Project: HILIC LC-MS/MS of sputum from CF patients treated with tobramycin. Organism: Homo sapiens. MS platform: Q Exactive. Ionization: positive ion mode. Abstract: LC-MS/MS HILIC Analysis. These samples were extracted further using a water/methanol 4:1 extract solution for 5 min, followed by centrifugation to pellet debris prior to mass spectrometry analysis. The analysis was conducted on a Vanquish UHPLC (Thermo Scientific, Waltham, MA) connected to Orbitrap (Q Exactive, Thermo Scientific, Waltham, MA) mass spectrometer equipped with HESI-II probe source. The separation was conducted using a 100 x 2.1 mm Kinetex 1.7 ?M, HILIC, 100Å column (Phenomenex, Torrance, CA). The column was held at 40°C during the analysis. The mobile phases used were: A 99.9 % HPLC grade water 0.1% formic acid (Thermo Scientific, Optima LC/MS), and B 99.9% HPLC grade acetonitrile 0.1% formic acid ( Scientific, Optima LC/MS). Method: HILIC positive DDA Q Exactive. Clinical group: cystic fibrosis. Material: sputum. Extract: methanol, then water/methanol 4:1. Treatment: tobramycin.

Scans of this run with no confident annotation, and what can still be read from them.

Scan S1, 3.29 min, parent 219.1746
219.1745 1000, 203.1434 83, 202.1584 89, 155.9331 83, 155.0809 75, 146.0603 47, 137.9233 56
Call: The ion is C15H23O+. A better scan would help confirm this.

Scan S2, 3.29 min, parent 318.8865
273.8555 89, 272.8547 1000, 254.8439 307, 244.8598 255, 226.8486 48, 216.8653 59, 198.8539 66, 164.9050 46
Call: Likely inorganic or metal-containing ion. (p = 0.80)

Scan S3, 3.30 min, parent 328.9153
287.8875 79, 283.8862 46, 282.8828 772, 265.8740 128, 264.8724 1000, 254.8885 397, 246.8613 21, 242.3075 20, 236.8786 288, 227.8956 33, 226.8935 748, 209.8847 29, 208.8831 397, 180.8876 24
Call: Likely inorganic or metal-containing ion. (p = 0.80)

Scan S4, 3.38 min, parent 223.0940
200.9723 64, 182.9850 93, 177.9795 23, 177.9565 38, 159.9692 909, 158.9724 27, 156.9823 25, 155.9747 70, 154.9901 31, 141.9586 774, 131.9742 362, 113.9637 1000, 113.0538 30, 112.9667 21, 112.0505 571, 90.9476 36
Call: The ion is C8H11N6O2+. Much of the strong signal is not assigned to this ion.

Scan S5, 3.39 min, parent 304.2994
304.3004 1000 "precursor", 253.8794 33, 212.2372 327 "C14H30N+ (loss of C7H8)", 183.1524 23, 122.0813 140, 115.0130 23, 95.0923 20, 92.0577 29, 91.0541 554 "C7H7+", 89.9591 23, 87.8854 22
Call: The ion is C21H38N+. Class: Benzene and substituted derivatives. A better scan would help confirm this. (p = 0.98)

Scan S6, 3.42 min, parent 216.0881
216.0882 118 "precursor", 151.9376 113, 133.9267 45, 82.0370 84, 81.0336 1000 "C5H5O+"
Call: Likely kinetin, c1coc(CNc2[nH]cnc3ncnc2-3)c1 or a close isomer (C10H9N5O, [M+H]+). Class: Imidazopyrimidines. (p = 0.80).
Chance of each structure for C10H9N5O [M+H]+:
0.38 kinetin, c1coc(CNc2[nH]cnc3ncnc2-3)c1
0.04 N-(furan-2-ylmethyl)-1H-pyrazolo[5,4-d]pyrimidin-4-amine, c1coc(CN=c2ncnc3[nH][nH]cc2-3)c1
0.04 3-(furan-2-ylmethyl)-7H-purin-6-imine, N=c1ncn(Cc2ccco2)c2nc[nH]c12
0.54 something else

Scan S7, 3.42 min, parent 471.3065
471.3068 373 "precursor", 383.9891 49, 302.1996 53, 262.2359 53, 201.8462 46, 123.1166 184 "C9H15+", 103.0944 43, 102.0913 1000 "C5H12NO+", 101.9950 41, 81.0706 41 "C6H9+"
Call: C24H43N2O7+; most likely C24H42N2O7 as [M+H]+. No structure assigned. (p = 0.78)

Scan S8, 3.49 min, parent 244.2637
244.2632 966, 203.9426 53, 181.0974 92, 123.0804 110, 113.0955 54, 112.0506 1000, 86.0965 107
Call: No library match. Formula: undetermined. Small ions: 86.0965 C5H12N+.

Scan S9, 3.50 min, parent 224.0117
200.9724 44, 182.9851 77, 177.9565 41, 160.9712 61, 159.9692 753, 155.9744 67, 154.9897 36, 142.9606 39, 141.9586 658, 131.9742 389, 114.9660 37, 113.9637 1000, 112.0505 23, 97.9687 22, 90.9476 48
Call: Likely inorganic or metal-containing ion. (p = 0.80)

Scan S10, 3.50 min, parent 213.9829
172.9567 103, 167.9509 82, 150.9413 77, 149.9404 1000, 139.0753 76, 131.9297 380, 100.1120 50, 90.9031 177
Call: Likely inorganic or metal-containing ion. (p = 0.80)

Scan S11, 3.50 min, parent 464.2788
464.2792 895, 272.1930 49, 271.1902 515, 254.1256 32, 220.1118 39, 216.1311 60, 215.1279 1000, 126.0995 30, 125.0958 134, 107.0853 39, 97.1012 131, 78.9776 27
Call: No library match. Formula: undetermined. Small ions: 125.0958 C8H13O+, 97.1012 C7H13+.

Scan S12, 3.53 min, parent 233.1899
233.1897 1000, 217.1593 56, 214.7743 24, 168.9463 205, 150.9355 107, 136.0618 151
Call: Ion formula probably C16H25O+. A better scan would help confirm this.

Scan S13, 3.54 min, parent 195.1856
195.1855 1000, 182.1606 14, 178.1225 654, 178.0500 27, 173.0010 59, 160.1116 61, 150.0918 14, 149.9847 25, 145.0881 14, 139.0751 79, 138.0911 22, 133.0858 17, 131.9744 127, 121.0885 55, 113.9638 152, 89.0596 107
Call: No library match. Formula: undetermined.

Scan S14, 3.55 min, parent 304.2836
257.2670 72, 256.2629 286 "C16H34NO+ (loss of CH4O2)", 213.2408 111, 212.2370 392 "C14H30N+ (loss of C3H8O3)", 122.0811 407 "C4H12NO3+", 118.0861 80 "C5H12NO2+", 92.0576 79, 91.0542 1000 "C7H7+", 88.0757 75 "C4H10NO+", 86.0600 59 "C4H8NO+", 85.1014 51 "C6H13+"
Call: Ion formula probably C17H38NO3+. A better scan would help confirm this. (p = 0.63)

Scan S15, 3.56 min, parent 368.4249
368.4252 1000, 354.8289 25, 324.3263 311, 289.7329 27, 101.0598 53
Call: Ion formula probably C25H54N+.

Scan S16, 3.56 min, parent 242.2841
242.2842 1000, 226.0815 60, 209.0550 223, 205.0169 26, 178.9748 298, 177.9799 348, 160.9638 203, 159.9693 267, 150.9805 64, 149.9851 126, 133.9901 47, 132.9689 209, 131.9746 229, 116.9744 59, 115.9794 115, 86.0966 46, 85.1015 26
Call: Likely inorganic or metal-containing ion. (p = 0.80)

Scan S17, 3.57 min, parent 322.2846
322.2852 1000 "precursor", 305.2586 198 "C19H33N2O+ (loss of NH3)", 276.8492 38, 194.8541 25, 116.0983 23, 104.9912 28, 82.0496 21
Call: Ion formula probably C19H36N3O+. (p = 0.63)

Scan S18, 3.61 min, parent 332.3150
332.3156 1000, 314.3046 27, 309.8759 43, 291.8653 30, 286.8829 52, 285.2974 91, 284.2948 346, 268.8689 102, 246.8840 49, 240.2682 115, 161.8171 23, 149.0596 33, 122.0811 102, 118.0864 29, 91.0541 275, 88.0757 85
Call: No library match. Candidate ion formulas, none certain: C19H42NO3+, score 0.79. If C19H42NO3+: main product ions: 314.3046 C19H40NO2+, 284.2948 C18H38NO+, 240.2682 C16H34N+, 122.0811 C4H12NO3+, 118.0864 C5H12NO2+, 91.0541 C7H7+, 88.0757 C4H10NO+.

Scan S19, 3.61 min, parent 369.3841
369.3843 538 "precursor", 345.6845 62, 325.3290 367, 324.3252 1000 "C21H42NO+ (loss of C2H7N)", 299.9395 59
Call: C23H49N2O+; most likely C23H48N2O as [M+H]+. No structure assigned. (p = 0.77).
Chance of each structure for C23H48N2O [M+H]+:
0.41 Stearamidopropyl dimethylamine, CCCCCCCCCCCCCCCCCC(=O)NCCCN(C)C
0.14 N-[3-(dimethylamino)propyl]-16-methylheptadecanamide, CC(C)CCCCCCCCCCCCCCC(=O)NCCCN(C)C
0.05 N-[1-(dimethylamino)propan-2-yl]octadecanamide, CCCCCCCCCCCCCCCCCC(=O)NC(C)CN(C)C
0.40 something else
